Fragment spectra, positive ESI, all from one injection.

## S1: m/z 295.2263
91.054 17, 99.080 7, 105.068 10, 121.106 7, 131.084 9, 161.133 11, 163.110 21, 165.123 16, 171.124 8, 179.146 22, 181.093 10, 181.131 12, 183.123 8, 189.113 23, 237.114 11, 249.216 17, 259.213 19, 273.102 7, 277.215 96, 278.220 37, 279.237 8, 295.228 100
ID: Ion formula C18H31O3+; adduct and structure open. RT 251 s.

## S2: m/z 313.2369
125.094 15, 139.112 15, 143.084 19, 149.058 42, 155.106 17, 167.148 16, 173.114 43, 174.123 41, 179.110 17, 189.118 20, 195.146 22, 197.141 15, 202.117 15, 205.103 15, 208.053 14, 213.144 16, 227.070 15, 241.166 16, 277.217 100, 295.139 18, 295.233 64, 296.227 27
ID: Ion formula probably C18H33O4+. Much of the strong signal is not assigned to this ion. RT 251 s.

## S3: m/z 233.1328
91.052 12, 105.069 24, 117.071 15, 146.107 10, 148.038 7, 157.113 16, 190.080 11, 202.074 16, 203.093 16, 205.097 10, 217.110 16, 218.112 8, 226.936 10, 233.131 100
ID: Ion formula probably C18H17+. This scan alone may not settle the call. RT 254 s.

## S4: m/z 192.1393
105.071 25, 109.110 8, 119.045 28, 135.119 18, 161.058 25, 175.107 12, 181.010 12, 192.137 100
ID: Ion formula C12H18NO+; adduct and structure open. This scan alone may not settle the call. RT 254 s.

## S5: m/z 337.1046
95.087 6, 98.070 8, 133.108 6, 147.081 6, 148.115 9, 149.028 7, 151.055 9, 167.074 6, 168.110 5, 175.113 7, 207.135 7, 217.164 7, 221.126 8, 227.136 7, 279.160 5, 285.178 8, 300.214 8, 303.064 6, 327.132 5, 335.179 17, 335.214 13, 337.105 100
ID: Ion formula probably C18H18NaO5+. Another ion of the same compound would help confirm this. RT 255 s.

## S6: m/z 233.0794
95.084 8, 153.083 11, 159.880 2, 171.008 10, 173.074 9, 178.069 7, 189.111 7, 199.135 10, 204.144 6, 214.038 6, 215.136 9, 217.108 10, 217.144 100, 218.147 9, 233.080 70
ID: Ion formula probably C11H14NaO4+. This scan alone may not settle the call. Much of the strong signal is not assigned to this ion. RT 257 s.

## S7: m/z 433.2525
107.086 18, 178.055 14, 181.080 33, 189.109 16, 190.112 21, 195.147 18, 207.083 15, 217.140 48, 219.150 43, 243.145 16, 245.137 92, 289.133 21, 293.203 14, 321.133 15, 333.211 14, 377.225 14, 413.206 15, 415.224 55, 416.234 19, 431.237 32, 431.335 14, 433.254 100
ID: Ion formula probably C23H38NaO6+. Another ion of the same compound would help confirm this. Much of the strong signal is not assigned to this ion. RT 258 s.

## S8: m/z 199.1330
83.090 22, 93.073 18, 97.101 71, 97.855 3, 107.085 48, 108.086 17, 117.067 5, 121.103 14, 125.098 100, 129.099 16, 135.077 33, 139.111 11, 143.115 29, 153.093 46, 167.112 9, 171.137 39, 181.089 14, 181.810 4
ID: Ion formula C11H19O3+; adduct and structure open. This scan alone may not settle the call. Much of the strong signal is not assigned to this ion. RT 258 s.

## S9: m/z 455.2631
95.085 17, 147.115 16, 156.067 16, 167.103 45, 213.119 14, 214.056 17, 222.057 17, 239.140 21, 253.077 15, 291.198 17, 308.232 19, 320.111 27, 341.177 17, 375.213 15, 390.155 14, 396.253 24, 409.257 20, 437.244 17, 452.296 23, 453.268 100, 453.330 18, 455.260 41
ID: Ion formula probably C22H40NaO8+. This scan alone may not settle the call. Much of the strong signal is not assigned to this ion. RT 260 s.

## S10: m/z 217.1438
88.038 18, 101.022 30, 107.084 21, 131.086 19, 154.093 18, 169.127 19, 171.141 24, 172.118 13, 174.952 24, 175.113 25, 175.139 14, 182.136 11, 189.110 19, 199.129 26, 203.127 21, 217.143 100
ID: Ion formula C11H21O4+; adduct and structure open. This scan alone may not settle the call. RT 261 s.

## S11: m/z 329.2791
91.049 3, 95.088 3, 160.097 2, 169.113 3, 195.101 2, 196.042 2, 197.150 2, 226.215 100 <C14H28NO+>, 227.219 21, 241.205 3, 264.159 2, 271.129 2, 271.163 2, 284.253 2, 291.198 2, 309.159 2, 311.229 5, 312.218 3, 327.246 3, 329.275 17
ID: Ion formula probably C18H37N2O3+. Another ion of the same compound would help confirm this. Estimated probability 0.75. RT 261 s.

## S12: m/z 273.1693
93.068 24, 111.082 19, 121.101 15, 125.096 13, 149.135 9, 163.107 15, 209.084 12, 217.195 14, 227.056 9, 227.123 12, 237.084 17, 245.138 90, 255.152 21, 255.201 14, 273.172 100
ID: Losses from the precursor: C2H4 to 245.138. Low-mass fragments fit 121.101 C9H13+. RT 261 s.

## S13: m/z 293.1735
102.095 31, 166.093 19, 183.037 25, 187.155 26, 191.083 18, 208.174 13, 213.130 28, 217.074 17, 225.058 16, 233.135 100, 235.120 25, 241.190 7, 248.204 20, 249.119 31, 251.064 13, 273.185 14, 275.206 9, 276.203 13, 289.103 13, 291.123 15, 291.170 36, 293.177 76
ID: Ion formula probably C17H25O4+. This scan alone may not settle the call. Much of the strong signal is not assigned to this ion. RT 263 s.

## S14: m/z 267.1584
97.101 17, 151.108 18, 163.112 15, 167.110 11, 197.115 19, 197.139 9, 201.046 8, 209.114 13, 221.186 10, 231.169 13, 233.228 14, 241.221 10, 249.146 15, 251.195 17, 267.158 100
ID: Ion formula probably C15H23O4+. RT 263 s.

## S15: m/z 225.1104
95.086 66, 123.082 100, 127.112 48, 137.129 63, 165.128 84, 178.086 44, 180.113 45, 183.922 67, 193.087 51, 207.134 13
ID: Low-mass fragments fit 95.086 C7H11+. RT 263 s.

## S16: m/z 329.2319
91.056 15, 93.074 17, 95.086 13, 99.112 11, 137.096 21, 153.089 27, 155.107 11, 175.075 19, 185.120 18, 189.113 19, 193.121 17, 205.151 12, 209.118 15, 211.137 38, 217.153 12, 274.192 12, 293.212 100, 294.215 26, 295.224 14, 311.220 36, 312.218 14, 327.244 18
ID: Ion formula probably C18H33O5+. Much of the strong signal is not assigned to this ion. RT 264 s.

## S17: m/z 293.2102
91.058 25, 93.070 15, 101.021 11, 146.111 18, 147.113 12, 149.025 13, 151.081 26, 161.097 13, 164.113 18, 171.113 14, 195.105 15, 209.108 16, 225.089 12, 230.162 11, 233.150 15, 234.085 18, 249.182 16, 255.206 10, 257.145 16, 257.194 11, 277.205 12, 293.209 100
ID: Ion formula probably C18H29O3+. This scan alone may not settle the call. Much of the strong signal is not assigned to this ion. RT 265 s.

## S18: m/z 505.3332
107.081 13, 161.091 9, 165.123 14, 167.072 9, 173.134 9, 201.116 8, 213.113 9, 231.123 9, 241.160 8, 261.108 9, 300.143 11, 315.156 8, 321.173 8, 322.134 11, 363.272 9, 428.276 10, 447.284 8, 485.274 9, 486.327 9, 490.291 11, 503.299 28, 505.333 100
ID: Ion formula probably C24H50NaO9+. Another ion of the same compound would help confirm this. RT 266 s.

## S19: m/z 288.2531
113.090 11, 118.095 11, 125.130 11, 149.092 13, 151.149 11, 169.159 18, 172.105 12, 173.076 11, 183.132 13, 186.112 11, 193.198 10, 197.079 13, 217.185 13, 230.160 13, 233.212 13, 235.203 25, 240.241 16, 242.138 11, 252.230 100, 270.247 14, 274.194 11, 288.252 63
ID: Ion formula C16H34NO3+; adduct and structure open. RT 266 s.

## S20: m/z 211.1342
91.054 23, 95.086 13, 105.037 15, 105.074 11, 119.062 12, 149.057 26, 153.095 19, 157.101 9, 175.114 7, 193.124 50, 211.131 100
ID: Losses from the precursor: H2O to 193.124, 2 H2O to 175.114. Low-mass fragments fit 157.101 C12H13+, 95.086 C7H11+, 91.054 C7H7+. RT 267 s.

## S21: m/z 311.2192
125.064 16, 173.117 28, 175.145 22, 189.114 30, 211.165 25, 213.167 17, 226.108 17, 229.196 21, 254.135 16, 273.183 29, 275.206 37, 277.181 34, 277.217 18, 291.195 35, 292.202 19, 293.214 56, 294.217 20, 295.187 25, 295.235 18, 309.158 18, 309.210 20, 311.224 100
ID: Ion formula C18H31O4+; adduct and structure open. This scan alone may not settle the call. RT 270 s.

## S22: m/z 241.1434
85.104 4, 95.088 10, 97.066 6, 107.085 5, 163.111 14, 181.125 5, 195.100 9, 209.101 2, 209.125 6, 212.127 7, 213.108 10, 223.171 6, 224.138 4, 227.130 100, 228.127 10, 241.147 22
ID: Ion formula probably C13H21O4+. This scan alone may not settle the call. RT 272 s.

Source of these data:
Organism: Homo sapiens
Acquired on: maXis
Preparation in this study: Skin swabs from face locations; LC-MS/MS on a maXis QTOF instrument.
Time: day 14, 24 hours after use
Treatment: Colgate facial cleanser
Material: facial skin swab
Study: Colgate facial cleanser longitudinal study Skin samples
Tags: Facial cleanser, skin, temporal
